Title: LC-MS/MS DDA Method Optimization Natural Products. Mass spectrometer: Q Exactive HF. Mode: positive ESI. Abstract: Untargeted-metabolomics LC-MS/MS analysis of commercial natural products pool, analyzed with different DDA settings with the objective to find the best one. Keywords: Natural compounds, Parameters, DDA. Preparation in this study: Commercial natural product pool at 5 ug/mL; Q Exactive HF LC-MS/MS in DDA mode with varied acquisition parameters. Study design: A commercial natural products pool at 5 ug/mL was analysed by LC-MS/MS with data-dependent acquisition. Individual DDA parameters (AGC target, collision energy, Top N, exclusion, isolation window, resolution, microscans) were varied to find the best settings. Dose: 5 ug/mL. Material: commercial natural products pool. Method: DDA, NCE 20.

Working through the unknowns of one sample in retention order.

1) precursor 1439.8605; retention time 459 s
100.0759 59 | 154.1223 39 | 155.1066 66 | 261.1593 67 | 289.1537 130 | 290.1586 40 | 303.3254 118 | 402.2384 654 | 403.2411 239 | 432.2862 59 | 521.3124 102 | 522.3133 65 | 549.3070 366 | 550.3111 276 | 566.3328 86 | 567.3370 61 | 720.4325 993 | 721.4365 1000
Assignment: The ion is C80H115N10O14+. Much of the strong signal is not assigned to this ion.

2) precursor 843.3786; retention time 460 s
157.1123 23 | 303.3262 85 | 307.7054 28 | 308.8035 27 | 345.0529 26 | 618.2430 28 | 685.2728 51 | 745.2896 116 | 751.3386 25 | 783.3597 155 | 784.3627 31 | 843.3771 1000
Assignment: Best ion formula, uncertain: C43H56N4NaO12+. A better scan would help confirm this.

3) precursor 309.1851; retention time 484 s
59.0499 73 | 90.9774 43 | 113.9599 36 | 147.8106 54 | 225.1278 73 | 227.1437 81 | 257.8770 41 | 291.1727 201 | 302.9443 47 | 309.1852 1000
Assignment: The ion is C21H25O2+. A better scan would help confirm this.

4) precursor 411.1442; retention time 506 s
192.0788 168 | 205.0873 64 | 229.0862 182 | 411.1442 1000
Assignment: [M+H]+ of C23H22O7; a weak lead is Amorphigenin, C=C(CO)C1Cc2c(ccc3c2OC2COc4cc(OC)c(OC)cc4C2C3=O)O1 or something close to it. Likely class: Isoflavonoids. Confidence 0.54.
Assigned peaks: 411.1442: C23H23O7+ (precursor); 229.0862: C14H13O3+; 192.0788: C11H12O3+•
Structure candidates for C23H22O7 [M+H]+, most likely first: alpha-Toxicarol, COc1cc2c(cc1OC)C1C(=O)c3c(O)cc4c(c3OC1CO2)C=CC(C)(C)O4: 30%; Sumatrol, C=C(C)C1Cc2c(cc(O)c3c2OC2COc4cc(OC)c(OC)cc4C2C3=O)O1: 11%; COc1cc2c(cc1OC)C1C(=O)c3ccc4c(c3OC1CO2)CC(C1(C)CO1)O4: 5%; Amorphigenin, C=C(CO)C1Cc2c(ccc3c2OC2COc4cc(OC)c(OC)cc4C2C3=O)O1: 5%; C=C(C)C(=O)Cc1c(O)ccc2c1OC1COc3cc(OC)c(OC)cc3C1C2=O: 4%; none of these: 45%

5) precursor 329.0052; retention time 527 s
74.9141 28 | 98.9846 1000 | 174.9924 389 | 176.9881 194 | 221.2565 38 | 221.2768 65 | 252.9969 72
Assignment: Best ion formula, uncertain: C9H19Cl3O4P+. What was isolated is the M+2 isotope of that ion.

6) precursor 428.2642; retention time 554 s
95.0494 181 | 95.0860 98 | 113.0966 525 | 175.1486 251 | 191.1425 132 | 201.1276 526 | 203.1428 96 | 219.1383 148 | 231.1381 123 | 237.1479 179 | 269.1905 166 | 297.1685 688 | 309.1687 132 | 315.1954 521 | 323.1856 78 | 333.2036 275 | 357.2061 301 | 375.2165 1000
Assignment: [M+NH4]+ of C22H34O7; a weak lead is Forskolin, C=CC1(C)CC(=O)C2(O)C(C)(O1)C(OC(C)=O)C(O)C1C(C)(C)CCC(O)C12C or something close to it. Likely class: Prenol lipids. Confidence 0.69.
Assigned peaks: 375.2165: C22H31O5+; 357.2061: C22H29O4+; 323.1856: C18H27O5+; 315.1954: C20H27O3+; 269.1905: C19H25O+; 237.1479: C14H21O3+; 231.1381: C15H19O2+; 219.1383: C14H19O2+; 203.1428: C14H19O+; 201.1276: C14H17O+; 191.1425: C13H19O+; 175.1486: C13H19+; 113.0966: C7H13O+; 95.0860: C7H11+; 95.0494: C6H7O+
Structure candidates for C22H34O7 [M+NH4]+, most likely first: Forskolin, C=CC1(C)CC(=O)C2(O)C(C)(O1)C(OC(C)=O)C(O)C1C(C)(C)CCC(O)C12C: 18%; Isoforskolin, C=CC1(C)CC(=O)C2(O)C(C)(O1)C(O)C(OC(C)=O)C1C(C)(C)CCC(O)C12C: 5%; C=CC1(C)CC(=O)C2(O)C3(C)C(O)CCC(C)(C)C3C(O)C(O)(C(C)=O)C2(C)O1: 3%; none of these: 74%

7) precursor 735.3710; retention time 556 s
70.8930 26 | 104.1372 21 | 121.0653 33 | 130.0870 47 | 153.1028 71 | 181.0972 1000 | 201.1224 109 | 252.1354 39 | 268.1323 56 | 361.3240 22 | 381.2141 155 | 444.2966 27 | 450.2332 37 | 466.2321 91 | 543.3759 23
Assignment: Ion C38H51N6O9+, likely [M+H]+ of C38H50N6O9; structure open. Likely class: Peptidomimetics. Confidence 0.75.
Assigned peaks: 381.2141: C18H29N4O5+; 181.0972: C9H13N2O2+; 153.1028: C8H13N2O+; 130.0870: C6H12NO2+

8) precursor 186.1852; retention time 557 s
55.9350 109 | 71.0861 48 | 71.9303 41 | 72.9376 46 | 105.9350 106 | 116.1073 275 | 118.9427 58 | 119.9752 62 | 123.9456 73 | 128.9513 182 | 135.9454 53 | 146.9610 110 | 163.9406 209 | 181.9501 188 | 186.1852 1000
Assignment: Ion C11H24NO+, likely [M+H]+ of C11H23NO; structure open.

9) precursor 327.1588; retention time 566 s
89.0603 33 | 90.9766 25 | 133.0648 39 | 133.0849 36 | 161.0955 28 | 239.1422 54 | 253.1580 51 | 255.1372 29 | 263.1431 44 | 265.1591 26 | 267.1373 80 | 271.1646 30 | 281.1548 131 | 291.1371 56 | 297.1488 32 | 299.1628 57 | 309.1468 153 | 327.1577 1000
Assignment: The ion is C20H23O4+.

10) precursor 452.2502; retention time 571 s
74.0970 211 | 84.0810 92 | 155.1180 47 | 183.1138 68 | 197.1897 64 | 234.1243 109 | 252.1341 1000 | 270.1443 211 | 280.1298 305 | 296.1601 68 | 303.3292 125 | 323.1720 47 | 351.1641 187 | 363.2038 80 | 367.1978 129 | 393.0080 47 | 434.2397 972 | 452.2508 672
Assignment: Best ion formula, uncertain: C21H34N5O6+. Confidence 0.81.
Assigned peaks: 452.2508: C21H34N5O6+ (precursor); 434.2397: C21H32N5O5+; 367.1978: C17H27N4O5+; 363.2038: C18H27N4O4+; 323.1720: C15H23N4O4+; 296.1601: C14H22N3O4+; 280.1298: C13H18N3O4+; 270.1443: C12H20N3O4+; 252.1341: C12H18N3O3+; 234.1243: C12H16N3O2+; 197.1897: C13H25O+; 183.1138: C9H15N2O2+; 155.1180: C8H15N2O+; 84.0810: C5H10N+; 74.0970: C4H12N+

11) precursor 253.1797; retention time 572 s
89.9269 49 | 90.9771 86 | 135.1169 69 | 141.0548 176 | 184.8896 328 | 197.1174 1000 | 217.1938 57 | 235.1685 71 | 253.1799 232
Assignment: Best ion formula, uncertain: C15H25O3+. Confidence 0.68.
Assigned peaks: 253.1799: C15H25O3+ (precursor); 235.1685: C15H23O2+; 197.1174: C11H17O3+; 141.0548: C7H9O3+; 135.1169: C10H15+

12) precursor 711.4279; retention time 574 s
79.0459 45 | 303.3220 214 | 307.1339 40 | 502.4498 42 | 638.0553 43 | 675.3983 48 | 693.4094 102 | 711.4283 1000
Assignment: The ion is C36H64NaO12+. A better scan would help confirm this.

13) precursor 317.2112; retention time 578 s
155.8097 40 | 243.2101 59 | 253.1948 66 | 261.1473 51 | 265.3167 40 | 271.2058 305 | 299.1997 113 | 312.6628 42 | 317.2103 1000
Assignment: Ion C20H29O3+, likely [M+H]+ of C20H28O3; structure open. Confidence 0.70.
Assigned peaks: 317.2103: C20H29O3+ (precursor); 271.2058: C19H27O+; 253.1948: C19H25+; 243.2101: C18H27+
Structure candidates for C20H28O3 [M+H]+, most likely first: Gibberellin A12 aldehyde, C=C1CC23CC1CCC2C1(C)CCCC(C)(C(=O)O)C1C3C=O: 30%; C=CC1(C)CC2CCC3C(C)(C(=O)O)CCCC3(C)C2=CC1=O: 18%; C=CC1(C)CCC2=C(CCC3C(C)(C(=O)O)CCCC23C)C1=O: 10%; 7-oxo-13-epi-pimara-8,15-dien-18-oic acid, C=CC1(C)CCC2=C(C1)C(=O)CC1C(C)(C(=O)O)CCCC21C: 8%; Rosenonolactone, C=CC1(C)CCC2(C)C(C1)C(=O)CC1C3(C)CCCC12OC3=O: 7%; none of these: 27%

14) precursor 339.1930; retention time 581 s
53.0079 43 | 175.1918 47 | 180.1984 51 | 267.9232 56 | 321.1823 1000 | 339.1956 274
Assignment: Best ion formula, uncertain: C20H28NaO3+. Likely class: Prenol lipids. Confidence 0.54.
Assigned peaks: 339.1956: C20H28NaO3+ (precursor); 321.1823: C20H26NaO2+
Structure candidates for C20H28O3 [M+Na]+, most likely first: CC(C)(O)c1ccc2c(c1)CCC1C(C)(C(=O)O)CCCC21C: 48%; none of these: 52%

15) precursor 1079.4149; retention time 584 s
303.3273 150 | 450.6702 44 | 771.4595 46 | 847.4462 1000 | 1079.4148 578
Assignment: Best ion formula, uncertain: C52H74Cl2NaO18+.

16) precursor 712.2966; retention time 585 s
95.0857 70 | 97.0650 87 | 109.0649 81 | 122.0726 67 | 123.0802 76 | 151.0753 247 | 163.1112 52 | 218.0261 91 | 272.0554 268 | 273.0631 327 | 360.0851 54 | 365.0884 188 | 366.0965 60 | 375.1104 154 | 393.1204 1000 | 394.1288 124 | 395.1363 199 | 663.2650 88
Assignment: [M+H]+ of C37H45NO13; a weak lead is Rifamycin R, COC1C=COC2(C)Oc3c(C)c(O)c4c(c3C2=O)C(=O)C=C(NC(=O)C(CO)=CC=CC(C)C(O)C(C)C(O)C(C)C(OC(C)=O)C1C)C4=O or something close to it. Confidence 0.52.
Assigned peaks: 395.1363: C22H21NO6+•; 394.1288: C22H20NO6+; 393.1204: C22H19NO6+•; 375.1104: C22H17NO5+•; 366.0965: C20H16NO6+; 273.0631: C14H11NO5+•; 272.0554: C14H10NO5+; 163.1112: C11H15O+; 151.0753: C9H11O2+; 123.0802: C8H11O+; 109.0649: C7H9O+; 97.0650: C6H9O+; 95.0857: C7H11+

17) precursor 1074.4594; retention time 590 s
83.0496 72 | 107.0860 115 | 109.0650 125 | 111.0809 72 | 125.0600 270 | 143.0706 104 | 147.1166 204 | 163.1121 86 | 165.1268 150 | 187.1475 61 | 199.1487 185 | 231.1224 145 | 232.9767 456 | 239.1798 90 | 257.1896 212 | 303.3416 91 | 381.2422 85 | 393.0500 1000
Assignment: [M+NH4]+ of C52H74Cl2O18; a weak lead is CCc1c(Cl)c(O)c(Cl)c(O)c1C(=O)OC1C(C)OC(OCC2=CC=CCC(O)C(C)=CC(CC)C(OC3OC(C)(C)C(O)C(OC(=O)C(C)C)C3O)C(C)=CC(C)=CCC(C(C)O)OC2=O)C(OC)C1O or something close to it. Confidence 0.53.
Assigned peaks: 393.0500: C16H19Cl2O7+; 381.2422: C25H33O3+; 257.1896: C18H25O+; 239.1798: C18H23+; 232.9767: C9H7Cl2O3+; 231.1224: C11H19O5+; 199.1487: C15H19+; 187.1475: C14H19+; 165.1268: C11H17O+; 163.1121: C11H15O+; 147.1166: C11H15+; 143.0706: C7H11O3+; 125.0600: C7H9O2+; 111.0809: C7H11O+; 109.0650: C7H9O+; 107.0860: C8H11+; 83.0496: C5H7O+

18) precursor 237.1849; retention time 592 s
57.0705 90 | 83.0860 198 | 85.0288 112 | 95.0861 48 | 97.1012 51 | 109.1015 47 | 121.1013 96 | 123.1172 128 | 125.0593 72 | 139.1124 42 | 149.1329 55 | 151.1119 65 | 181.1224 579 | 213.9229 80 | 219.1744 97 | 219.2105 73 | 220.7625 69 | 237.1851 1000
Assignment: Ion C15H25O2+, likely [M+H]+ of C15H24O2; structure open. Confidence 0.74.
Assigned peaks: 237.1851: C15H25O2+ (precursor); 219.1744: C15H23O+; 181.1224: C11H17O2+; 151.1119: C10H15O+; 149.1329: C11H17+; 139.1124: C9H15O+; 125.0593: C7H9O2+; 123.1172: C9H15+; 121.1013: C9H13+; 109.1015: C8H13+; 97.1012: C7H13+; 95.0861: C7H11+; 85.0288: C4H5O2+; 83.0860: C6H11+; 57.0705: C4H9+

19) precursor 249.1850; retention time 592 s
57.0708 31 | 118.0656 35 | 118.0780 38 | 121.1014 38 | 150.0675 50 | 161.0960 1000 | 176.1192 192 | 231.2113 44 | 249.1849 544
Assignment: Ion C16H25O2+, likely [M+H]+ of C16H24O2; structure open. Confidence 0.75.
Assigned peaks: 249.1849: C16H25O2+ (precursor); 176.1192: C12H16O+•; 161.0960: C11H13O+

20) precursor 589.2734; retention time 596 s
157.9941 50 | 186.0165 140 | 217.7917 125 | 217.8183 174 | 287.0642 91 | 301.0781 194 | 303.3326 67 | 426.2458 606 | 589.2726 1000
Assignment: Best ion formula, uncertain: C28H42N2NaO10+. This ion alone may not settle the call. Confidence 0.89.
Assigned peaks: 589.2726: C28H42N2NaO10+ (precursor); 426.2458: C20H37NNaO7+; 287.0642: C12H12N2NaO5+; 186.0165: C8H5NNaO3+; 157.9941: CH4NO8+

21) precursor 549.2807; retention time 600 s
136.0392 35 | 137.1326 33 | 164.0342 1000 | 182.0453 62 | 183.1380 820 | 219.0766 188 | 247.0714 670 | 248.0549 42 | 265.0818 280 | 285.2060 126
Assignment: [M+H]+ of C28H40N2O9; a weak lead is Antimycin A, CCCCCCC1C(=O)OC(C)C(NC(=O)c2cccc(NC=O)c2O)C(=O)OC(C)C1OC(=O)CC(C)C or something close to it. Likely class: Benzene and substituted derivatives. Confidence 0.67.
Assigned peaks: 285.2060: C16H29O4+; 265.0818: C12H13N2O5+; 248.0549: C12H10NO5+; 247.0714: C12H11N2O4+; 219.0766: C11H11N2O3+; 183.1380: C11H19O2+; 182.0453: C8H8NO4+; 164.0342: C8H6NO3+

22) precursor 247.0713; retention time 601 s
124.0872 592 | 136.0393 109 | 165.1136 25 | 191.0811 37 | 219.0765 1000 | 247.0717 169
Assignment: Best ion formula, uncertain: C12H11N2O4+. Confidence 0.53.
Assigned peaks: 247.0717: C12H11N2O4+ (precursor); 219.0765: C11H11N2O3+; 136.0393: C7H6NO2+

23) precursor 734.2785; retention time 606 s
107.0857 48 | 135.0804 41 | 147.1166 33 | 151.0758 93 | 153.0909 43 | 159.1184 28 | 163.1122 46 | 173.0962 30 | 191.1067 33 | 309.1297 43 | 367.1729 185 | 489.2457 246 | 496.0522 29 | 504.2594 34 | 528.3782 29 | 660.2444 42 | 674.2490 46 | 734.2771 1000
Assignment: By mass alone: 163.1122 C11H15O+, 151.0758 C9H11O2+, 147.1166 C11H15+, 135.0804 C9H11O+, 107.0857 C8H11+. No formula scored well. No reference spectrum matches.

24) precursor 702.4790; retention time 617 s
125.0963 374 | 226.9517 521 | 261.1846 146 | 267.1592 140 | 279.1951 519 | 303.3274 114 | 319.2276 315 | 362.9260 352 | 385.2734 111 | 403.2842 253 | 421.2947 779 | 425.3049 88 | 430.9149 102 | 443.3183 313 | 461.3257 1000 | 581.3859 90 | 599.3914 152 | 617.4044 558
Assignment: The ion is C37H68NO11+. Likely class: Fatty Acyls. Confidence 1.00.
Assigned peaks: 617.4044: C36H57O8+; 421.2947: C25H41O5+; 385.2734: C25H37O3+; 319.2276: C20H31O3+; 279.1951: C17H27O3+; 267.1592: C15H23O4+; 261.1846: C17H25O2+; 125.0963: C8H13O+

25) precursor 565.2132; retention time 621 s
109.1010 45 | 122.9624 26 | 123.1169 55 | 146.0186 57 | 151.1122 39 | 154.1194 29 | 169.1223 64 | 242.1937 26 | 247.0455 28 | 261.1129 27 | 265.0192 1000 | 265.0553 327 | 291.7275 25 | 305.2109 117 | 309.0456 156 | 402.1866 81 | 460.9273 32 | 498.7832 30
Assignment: By mass alone: 169.1223 C10H17O2+, 123.1169 C9H15+. No formula scored well. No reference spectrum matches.
